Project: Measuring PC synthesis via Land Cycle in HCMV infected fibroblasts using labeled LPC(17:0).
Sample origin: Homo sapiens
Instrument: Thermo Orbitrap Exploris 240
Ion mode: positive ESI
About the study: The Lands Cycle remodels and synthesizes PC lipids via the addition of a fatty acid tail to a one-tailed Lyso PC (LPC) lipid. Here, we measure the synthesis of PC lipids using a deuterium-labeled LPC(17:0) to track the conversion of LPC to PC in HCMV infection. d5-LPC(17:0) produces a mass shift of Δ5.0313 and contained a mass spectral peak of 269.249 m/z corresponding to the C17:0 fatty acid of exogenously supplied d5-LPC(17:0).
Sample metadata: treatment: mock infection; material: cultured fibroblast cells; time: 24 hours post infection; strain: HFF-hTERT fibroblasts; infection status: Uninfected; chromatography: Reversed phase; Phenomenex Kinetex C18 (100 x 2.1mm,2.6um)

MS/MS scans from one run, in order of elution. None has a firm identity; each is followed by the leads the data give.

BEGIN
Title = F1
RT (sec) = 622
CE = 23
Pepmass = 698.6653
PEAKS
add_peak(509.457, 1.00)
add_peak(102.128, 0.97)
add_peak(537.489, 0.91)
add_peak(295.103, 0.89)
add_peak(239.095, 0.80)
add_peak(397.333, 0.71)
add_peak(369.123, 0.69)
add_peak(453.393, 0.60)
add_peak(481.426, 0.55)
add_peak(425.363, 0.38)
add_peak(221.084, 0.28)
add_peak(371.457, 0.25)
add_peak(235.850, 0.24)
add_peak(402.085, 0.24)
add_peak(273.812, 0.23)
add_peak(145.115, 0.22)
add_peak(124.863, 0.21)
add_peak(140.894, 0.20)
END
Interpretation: Best ion formula, uncertain: C43H88NO5+. Much of the strong signal is not assigned to this ion. The spectrum may be mixed.

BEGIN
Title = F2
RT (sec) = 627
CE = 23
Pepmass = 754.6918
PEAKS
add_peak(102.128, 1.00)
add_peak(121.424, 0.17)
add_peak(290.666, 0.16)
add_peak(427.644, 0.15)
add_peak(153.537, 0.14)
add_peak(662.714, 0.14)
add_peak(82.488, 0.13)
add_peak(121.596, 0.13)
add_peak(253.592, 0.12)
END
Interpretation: Best ion formula, uncertain: C46H92NO6+. A better scan would help confirm this.

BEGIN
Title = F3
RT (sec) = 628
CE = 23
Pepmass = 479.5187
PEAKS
add_peak(479.518, 1.00) C33H67O+ precursor
add_peak(97.101, 0.21) C7H13+
add_peak(57.070, 0.16) C4H9+
add_peak(71.086, 0.11) C5H11+
add_peak(85.101, 0.10) C6H13+
add_peak(83.086, 0.10) C6H11+
add_peak(125.132, 0.08) C9H17+
add_peak(111.117, 0.07) C8H15+
add_peak(69.070, 0.05) C5H9+
add_peak(180.954, 0.04)
add_peak(281.995, 0.04)
add_peak(400.066, 0.04)
add_peak(56.054, 0.04)
add_peak(56.932, 0.04)
add_peak(133.835, 0.04)
END
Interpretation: Likely formula C33H66O ([M+H]+, ion C33H67O+). (p = 0.76) The spectrum may be mixed.

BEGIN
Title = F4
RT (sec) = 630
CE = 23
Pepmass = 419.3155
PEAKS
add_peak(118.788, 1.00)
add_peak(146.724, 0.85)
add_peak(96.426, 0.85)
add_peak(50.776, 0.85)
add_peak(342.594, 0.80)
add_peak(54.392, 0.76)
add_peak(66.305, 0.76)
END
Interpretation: Best ion formula, uncertain: C26H43O4+. A better scan would help confirm this. Much of the strong signal is not assigned to this ion. The spectrum may be mixed.

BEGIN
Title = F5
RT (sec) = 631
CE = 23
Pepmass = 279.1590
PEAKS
add_peak(149.023, 1.00) C8H5O3+ (loss of C8H18O)
add_peak(167.034, 0.30) C8H7O4+ (loss of C8H16)
add_peak(118.047, 0.19)
add_peak(71.086, 0.19) C5H11+
add_peak(150.155, 0.17)
add_peak(132.961, 0.16)
add_peak(78.941, 0.16)
add_peak(150.181, 0.15)
END
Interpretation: Likely formula C16H22O4 ([M+H]+, ion C16H23O4+). A better scan would help confirm this. (p = 0.92).
Structure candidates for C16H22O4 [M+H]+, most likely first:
Dibutyl phthalate, CCCCOC(=O)c1ccccc1C(=O)OCCCC, p=27%
Octyl hydrogen phthalate, CCCCCCCCOC(=O)c1ccccc1C(=O)O, p=5%
Diisobutyl phthalate, CC(C)COC(=O)c1ccccc1C(=O)OCC(C)C, p=4%
MEHP, CCCCC(CC)COC(=O)c1ccccc1C(=O)O, p=4%
something else, p=60%

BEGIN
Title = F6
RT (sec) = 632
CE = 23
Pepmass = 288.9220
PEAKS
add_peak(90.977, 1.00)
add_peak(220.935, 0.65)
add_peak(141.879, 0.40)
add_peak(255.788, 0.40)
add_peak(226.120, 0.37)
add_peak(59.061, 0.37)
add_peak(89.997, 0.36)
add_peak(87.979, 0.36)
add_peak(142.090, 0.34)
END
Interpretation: Likely inorganic or metal-containing ion. (p = 0.65)

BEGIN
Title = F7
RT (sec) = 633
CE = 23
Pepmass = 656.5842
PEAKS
add_peak(255.211, 1.00) C19H27+
add_peak(256.214, 0.42)
add_peak(88.112, 0.36)
add_peak(206.928, 0.29)
END
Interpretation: Best ion formula, uncertain: C39H78NO6+. A better scan would help confirm this. (p = 0.83)

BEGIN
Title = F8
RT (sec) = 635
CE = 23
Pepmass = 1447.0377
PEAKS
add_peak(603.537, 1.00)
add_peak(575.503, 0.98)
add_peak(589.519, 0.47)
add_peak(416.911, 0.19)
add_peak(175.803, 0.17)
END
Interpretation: Best ion formula, uncertain: C79H150NO17P2+. Much of the strong signal is not assigned to this ion.

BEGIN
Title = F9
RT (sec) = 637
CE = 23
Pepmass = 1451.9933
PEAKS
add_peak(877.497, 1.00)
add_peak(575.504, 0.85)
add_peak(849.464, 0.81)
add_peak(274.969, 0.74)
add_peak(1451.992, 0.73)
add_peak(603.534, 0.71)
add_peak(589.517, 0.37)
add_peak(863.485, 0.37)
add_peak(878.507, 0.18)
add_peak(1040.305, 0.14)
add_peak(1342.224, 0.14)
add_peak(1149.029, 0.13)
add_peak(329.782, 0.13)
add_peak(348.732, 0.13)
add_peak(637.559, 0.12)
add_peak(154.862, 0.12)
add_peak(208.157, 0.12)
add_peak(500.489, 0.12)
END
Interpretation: Best ion formula, uncertain: C79H146NaO17P2+. Much of the strong signal is not assigned to this ion.

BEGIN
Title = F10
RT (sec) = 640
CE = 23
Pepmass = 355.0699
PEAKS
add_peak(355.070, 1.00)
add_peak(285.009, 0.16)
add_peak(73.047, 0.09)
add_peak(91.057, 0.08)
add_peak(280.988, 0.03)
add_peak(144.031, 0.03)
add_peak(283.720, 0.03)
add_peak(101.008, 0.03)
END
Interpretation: Likely siloxane background ion. (p = 0.95)

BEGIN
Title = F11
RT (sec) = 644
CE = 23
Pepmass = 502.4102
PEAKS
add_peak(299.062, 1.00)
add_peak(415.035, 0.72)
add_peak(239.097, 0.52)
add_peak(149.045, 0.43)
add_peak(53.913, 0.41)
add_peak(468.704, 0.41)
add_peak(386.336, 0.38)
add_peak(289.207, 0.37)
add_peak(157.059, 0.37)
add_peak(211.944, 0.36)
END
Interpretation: Likely siloxane background ion. A better scan would help confirm this. (p = 0.93) The spectrum may be mixed.

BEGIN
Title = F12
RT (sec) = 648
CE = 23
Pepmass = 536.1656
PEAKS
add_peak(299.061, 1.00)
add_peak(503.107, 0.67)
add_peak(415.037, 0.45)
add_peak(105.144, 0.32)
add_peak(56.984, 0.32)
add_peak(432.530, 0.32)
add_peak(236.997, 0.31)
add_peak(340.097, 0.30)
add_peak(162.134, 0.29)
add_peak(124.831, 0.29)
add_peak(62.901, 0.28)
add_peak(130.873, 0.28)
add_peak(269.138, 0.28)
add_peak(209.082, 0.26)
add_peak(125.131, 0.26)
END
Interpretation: Likely siloxane background ion. A better scan would help confirm this. (p = 0.93) The spectrum may be mixed.

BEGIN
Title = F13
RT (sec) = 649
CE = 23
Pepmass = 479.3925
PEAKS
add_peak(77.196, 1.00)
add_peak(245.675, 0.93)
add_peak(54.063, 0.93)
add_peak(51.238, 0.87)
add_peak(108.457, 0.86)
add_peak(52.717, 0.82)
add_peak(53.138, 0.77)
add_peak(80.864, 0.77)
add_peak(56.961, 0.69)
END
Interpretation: Best ion formula, uncertain: C29H52NO4+. The selected precursor is its M+1 isotope peak. The spectrum may be mixed.

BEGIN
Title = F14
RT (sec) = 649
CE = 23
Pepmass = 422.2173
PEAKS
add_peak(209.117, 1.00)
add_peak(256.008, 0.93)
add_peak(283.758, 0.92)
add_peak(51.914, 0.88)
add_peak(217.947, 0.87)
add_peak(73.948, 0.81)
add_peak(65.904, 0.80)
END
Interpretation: Best ion formula, uncertain: C22H32NO7+. Much of the strong signal is not assigned to this ion.

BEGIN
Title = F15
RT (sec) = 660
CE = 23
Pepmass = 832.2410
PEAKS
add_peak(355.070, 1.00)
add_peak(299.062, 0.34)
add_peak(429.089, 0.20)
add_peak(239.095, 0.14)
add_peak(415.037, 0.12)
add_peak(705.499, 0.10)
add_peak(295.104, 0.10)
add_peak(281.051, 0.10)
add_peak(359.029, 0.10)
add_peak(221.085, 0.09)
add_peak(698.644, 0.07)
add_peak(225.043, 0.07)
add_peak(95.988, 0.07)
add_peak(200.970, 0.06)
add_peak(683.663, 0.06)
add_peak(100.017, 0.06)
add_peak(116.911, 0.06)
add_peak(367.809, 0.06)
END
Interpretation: Likely siloxane background ion. (p = 0.95)

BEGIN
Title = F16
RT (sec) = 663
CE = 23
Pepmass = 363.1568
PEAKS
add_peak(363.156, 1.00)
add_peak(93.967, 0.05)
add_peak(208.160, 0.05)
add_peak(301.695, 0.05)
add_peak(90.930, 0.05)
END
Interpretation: Best ion formula, uncertain: C21H24NaO4+. This ion alone may not settle the call.

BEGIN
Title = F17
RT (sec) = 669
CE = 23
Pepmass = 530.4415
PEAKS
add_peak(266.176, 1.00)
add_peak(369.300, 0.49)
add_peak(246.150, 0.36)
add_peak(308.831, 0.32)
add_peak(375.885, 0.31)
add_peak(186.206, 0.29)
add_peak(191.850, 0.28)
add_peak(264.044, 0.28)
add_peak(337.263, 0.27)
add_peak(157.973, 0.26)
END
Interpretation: Best ion formula, uncertain: C30H60NO6+.

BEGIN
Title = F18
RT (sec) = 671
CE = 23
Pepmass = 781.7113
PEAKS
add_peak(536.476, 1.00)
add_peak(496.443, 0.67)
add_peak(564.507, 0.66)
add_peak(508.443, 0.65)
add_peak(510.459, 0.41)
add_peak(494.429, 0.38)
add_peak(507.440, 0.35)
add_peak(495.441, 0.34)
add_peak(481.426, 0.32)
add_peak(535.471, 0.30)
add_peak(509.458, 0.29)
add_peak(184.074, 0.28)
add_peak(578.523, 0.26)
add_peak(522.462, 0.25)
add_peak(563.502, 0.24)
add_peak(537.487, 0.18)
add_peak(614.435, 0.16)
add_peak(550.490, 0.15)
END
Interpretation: Composition C48H94NO6+; not identified further. The selected precursor is its M+1 isotope peak.

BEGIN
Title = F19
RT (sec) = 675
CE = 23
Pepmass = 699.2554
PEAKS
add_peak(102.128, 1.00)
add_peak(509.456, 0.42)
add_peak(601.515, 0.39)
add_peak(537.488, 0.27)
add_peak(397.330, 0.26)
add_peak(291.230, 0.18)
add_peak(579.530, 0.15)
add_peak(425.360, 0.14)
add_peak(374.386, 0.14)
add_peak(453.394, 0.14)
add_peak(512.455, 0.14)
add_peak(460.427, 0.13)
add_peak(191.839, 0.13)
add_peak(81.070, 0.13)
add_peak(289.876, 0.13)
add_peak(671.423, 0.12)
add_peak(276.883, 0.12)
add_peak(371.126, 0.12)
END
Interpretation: Not annotated. The spectrum may be mixed.

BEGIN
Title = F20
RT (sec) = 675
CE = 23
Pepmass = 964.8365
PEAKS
add_peak(102.128, 1.00) C6H16N+
add_peak(103.853, 0.04)
add_peak(166.895, 0.04)
add_peak(170.997, 0.04)
add_peak(286.115, 0.04)
add_peak(391.219, 0.03)
add_peak(366.825, 0.03)
add_peak(349.200, 0.03)
add_peak(163.974, 0.03)
END
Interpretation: Best ion formula, uncertain: C62H110NO6+. A better scan would help confirm this. (p = 0.87)

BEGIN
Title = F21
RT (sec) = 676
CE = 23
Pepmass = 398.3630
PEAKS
add_peak(398.363, 1.00) C24H48NO3+ precursor
add_peak(380.353, 0.90) C24H46NO2+ (loss of H2O)
add_peak(134.117, 0.85) C6H16NO2+
add_peak(116.107, 0.51) C6H14NO+
add_peak(127.112, 0.31) C8H15O+
add_peak(57.070, 0.19) C4H9+
add_peak(155.143, 0.18) C10H19O+
add_peak(323.294, 0.16) C21H39O2+ (loss of C3H9NO)
add_peak(156.147, 0.14)
add_peak(62.997, 0.11)
add_peak(81.070, 0.11) C6H9+
add_peak(82.073, 0.11)
add_peak(255.082, 0.10)
add_peak(77.968, 0.09)
add_peak(96.048, 0.09)
add_peak(147.938, 0.09)
add_peak(112.132, 0.09)
add_peak(85.101, 0.09) C6H13+
END
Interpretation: Tentatively the lipid FA 18:1 amide of diisopropanolamine (C24H47NO3, [M+H]+). (p = 0.58) The spectrum may be mixed.

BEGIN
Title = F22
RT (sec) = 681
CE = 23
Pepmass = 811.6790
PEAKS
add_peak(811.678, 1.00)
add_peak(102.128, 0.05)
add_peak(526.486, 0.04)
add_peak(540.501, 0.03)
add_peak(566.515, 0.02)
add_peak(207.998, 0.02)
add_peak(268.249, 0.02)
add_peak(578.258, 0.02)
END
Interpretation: Best ion formula, uncertain: C50H92NaO6+. A better scan would help confirm this.

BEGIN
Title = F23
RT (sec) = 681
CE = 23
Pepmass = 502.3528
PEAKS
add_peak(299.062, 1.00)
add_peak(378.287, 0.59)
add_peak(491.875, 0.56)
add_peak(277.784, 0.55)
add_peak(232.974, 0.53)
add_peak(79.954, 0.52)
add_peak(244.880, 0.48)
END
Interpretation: Likely siloxane background ion. A better scan would help confirm this. (p = 0.93)

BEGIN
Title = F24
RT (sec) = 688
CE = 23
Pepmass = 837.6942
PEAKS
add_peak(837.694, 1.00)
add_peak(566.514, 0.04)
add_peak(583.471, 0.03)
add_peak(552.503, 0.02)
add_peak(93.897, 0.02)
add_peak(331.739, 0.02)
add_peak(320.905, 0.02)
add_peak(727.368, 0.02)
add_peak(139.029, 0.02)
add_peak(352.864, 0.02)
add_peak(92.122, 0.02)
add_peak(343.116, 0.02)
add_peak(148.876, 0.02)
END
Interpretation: Best ion formula, uncertain: C52H94NaO6+. This ion alone may not settle the call.

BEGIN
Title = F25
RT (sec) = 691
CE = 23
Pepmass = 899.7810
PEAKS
add_peak(601.511, 1.00)
add_peak(602.514, 0.76) C38H68NO4+
add_peak(600.506, 0.64)
add_peak(599.499, 0.16) C34H67N2O6+
add_peak(882.751, 0.09)
add_peak(603.527, 0.08)
add_peak(604.537, 0.05)
add_peak(247.986, 0.05)
add_peak(598.491, 0.05)
add_peak(152.938, 0.05)
add_peak(351.231, 0.04) C24H31O2+
add_peak(104.025, 0.04)
add_peak(341.019, 0.04)
END
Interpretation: Composition C56H103N2O6+; not identified further. This ion alone may not settle the call. (p = 0.97)
